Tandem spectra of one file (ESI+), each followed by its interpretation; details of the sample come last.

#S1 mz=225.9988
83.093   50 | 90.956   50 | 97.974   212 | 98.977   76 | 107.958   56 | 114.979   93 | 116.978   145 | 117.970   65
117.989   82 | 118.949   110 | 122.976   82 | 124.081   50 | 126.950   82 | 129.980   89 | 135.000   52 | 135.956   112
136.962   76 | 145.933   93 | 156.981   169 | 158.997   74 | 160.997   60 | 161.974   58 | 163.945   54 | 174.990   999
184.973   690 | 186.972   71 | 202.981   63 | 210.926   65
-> Formula candidates: C9H8NO2S2+, score 0.44. tR 6.8 min.

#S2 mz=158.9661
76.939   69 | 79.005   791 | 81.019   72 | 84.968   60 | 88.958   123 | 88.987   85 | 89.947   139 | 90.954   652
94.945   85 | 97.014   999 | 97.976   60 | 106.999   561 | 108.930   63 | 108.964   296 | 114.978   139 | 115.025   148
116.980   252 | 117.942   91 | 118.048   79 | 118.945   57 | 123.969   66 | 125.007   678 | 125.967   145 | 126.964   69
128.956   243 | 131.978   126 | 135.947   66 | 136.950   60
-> Likely inorganic or metal-containing ion. tR 6.7 min.

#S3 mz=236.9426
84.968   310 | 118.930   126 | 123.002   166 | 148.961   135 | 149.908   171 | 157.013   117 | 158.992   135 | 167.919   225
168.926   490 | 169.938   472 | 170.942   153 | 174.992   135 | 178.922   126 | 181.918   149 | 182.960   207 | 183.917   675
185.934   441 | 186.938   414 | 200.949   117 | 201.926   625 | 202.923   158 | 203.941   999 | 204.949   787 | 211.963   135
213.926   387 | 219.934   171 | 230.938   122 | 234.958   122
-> Likely inorganic or metal-containing ion. tR 6.8 min.

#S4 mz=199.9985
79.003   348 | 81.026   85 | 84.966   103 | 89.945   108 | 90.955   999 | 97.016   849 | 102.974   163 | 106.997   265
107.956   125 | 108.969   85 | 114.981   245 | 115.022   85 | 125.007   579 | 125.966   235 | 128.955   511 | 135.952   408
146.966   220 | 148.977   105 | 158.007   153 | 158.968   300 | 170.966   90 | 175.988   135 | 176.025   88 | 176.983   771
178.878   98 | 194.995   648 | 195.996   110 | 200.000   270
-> Likely inorganic or metal-containing ion. tR 6.8 min.

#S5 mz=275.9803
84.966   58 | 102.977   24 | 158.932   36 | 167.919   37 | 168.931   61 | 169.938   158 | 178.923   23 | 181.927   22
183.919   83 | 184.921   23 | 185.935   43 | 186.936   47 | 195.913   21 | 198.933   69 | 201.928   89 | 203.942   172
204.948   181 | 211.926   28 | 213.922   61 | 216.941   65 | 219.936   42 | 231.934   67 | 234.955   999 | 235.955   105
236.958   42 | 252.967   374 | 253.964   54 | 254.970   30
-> Likely inorganic or metal-containing ion. tR 6.8 min.

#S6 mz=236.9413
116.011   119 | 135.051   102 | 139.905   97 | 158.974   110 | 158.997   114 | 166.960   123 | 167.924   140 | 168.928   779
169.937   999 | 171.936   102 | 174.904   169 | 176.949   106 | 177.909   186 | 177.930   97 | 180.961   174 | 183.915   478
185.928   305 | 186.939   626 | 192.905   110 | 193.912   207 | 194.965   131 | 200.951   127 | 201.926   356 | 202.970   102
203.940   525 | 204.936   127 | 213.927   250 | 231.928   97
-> Likely inorganic or metal-containing ion. This scan alone may not settle the call. tR 6.7 min.

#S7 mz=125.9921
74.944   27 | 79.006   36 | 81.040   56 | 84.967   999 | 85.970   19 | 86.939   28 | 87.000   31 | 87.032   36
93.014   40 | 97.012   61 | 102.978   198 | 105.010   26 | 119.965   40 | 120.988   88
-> Likely inorganic or metal-containing ion. tR 6.8 min.

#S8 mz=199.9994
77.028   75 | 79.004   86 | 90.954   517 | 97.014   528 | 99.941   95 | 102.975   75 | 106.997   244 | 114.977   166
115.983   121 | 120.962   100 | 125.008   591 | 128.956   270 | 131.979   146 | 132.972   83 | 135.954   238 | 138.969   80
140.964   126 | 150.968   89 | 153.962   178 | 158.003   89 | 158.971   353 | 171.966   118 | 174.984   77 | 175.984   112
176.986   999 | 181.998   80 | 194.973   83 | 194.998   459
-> Likely inorganic or metal-containing ion. tR 6.7 min.

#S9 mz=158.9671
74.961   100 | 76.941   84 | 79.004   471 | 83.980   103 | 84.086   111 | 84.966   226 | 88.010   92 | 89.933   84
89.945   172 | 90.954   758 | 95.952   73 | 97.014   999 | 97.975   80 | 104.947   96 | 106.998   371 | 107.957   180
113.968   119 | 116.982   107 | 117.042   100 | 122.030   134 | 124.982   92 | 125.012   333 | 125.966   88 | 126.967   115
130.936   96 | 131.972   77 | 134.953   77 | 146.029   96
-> Likely inorganic or metal-containing ion. tR 6.6 min.

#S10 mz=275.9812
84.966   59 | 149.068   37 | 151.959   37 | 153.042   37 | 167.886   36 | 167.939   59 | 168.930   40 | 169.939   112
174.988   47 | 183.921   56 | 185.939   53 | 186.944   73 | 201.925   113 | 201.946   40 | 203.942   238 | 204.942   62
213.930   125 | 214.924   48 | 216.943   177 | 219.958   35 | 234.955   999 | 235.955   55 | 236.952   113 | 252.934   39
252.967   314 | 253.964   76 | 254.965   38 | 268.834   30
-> Likely inorganic or metal-containing ion. This scan alone may not settle the call. tR 6.7 min.

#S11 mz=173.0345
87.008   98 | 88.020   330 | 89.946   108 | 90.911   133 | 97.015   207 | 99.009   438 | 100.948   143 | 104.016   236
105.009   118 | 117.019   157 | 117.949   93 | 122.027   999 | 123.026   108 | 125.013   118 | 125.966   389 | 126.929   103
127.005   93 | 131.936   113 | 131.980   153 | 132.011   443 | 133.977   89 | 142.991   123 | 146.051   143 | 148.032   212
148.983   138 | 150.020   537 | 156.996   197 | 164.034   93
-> Small ions: 99.009 C4H3O3+. tR 6.8 min.

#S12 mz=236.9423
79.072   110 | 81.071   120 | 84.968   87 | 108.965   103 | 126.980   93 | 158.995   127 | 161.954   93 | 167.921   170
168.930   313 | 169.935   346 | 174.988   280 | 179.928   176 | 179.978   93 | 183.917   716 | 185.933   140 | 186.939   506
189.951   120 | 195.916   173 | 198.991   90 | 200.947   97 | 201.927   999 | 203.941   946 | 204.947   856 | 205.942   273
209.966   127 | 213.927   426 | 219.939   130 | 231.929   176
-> Likely inorganic or metal-containing ion. tR 6.8 min.

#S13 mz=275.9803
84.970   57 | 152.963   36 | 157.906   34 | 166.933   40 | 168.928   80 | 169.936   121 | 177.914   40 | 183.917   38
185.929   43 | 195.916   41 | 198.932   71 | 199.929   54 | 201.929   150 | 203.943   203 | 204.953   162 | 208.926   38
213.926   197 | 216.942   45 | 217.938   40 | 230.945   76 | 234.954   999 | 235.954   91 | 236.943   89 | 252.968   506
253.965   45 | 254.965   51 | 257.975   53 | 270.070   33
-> Likely inorganic or metal-containing ion. tR 6.7 min.

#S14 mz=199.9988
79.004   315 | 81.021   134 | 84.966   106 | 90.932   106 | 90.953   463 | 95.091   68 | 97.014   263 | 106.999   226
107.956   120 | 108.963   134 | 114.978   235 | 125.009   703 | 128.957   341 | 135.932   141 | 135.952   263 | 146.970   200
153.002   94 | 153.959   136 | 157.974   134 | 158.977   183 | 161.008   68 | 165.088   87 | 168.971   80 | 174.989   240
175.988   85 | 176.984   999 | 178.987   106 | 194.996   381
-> Likely inorganic or metal-containing ion. tR 6.8 min.

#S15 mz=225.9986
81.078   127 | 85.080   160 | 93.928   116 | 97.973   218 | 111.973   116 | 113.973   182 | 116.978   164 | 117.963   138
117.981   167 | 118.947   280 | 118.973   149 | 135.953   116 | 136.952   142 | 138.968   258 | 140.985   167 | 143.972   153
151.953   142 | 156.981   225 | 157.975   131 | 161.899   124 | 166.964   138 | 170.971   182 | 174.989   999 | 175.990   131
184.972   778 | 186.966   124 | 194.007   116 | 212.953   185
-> Formula candidates: C9H8NO2S2+, score 0.28. tR 6.7 min.

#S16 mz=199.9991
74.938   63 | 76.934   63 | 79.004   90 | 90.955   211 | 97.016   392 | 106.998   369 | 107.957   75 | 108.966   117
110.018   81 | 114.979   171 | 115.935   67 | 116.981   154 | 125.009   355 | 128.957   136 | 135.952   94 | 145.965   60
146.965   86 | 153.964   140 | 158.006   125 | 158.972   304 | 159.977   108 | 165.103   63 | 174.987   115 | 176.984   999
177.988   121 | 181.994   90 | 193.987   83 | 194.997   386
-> Likely inorganic or metal-containing ion. tR 6.7 min.

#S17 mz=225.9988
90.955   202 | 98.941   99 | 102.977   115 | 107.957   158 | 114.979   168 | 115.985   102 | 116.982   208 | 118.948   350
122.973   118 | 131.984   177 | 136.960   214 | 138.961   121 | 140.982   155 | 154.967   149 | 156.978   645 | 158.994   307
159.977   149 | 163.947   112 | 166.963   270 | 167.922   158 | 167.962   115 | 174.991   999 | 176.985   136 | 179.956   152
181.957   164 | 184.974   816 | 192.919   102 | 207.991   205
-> Best ion formula, uncertain: C9H8NO2S2+. tR 6.8 min.

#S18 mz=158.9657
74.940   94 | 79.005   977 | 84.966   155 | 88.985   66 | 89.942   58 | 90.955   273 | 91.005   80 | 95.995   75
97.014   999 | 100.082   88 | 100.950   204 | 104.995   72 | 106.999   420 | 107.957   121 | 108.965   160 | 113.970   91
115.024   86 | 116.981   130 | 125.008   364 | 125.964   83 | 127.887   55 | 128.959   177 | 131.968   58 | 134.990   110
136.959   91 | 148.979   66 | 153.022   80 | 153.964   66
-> Likely inorganic or metal-containing ion. tR 6.7 min.

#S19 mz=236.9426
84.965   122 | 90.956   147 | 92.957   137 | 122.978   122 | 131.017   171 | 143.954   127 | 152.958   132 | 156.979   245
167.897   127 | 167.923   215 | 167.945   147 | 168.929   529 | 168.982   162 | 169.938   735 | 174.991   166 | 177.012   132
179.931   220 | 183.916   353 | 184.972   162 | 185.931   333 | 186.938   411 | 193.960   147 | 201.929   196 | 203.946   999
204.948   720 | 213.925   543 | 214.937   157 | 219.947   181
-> Likely inorganic or metal-containing ion. This scan alone may not settle the call. tR 6.8 min.

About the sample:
Organism or sample type: Mus musculus
MS platform: impact
Preparation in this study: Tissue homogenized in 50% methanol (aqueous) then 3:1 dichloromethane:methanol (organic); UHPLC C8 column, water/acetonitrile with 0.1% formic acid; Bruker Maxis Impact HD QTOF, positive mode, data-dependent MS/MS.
Time: 8 weeks post-infection
Extract: aqueous (50% methanol)
Material: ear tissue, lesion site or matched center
Treatment: Leishmania major infection
Study: Leishmania major ear infection Apr 2017
Accession: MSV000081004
